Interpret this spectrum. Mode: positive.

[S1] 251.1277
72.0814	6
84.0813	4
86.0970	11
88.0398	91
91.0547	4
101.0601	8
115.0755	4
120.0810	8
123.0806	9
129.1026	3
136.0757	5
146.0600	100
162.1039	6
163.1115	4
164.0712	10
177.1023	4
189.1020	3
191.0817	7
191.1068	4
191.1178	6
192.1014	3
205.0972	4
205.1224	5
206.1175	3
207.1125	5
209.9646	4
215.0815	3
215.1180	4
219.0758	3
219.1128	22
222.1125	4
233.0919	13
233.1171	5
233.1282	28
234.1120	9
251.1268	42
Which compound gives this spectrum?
By mass alone: 123.0806 C8H11O+, 120.0810 C8H10N+, 101.0601 C5H9O2+, 88.0398 C3H6NO2+, 86.0970 C5H12N+, 72.0814 C4H10N+. Eluted at 0.9 min.

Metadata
Organism listed for the study: Synechococcus and Environmental
Instrument: Q-Exactive HF
Preparation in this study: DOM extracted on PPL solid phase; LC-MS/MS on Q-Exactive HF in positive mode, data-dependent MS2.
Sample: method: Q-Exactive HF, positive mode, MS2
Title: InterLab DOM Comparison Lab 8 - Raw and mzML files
Keywords: InterLab DOM Samples
Repository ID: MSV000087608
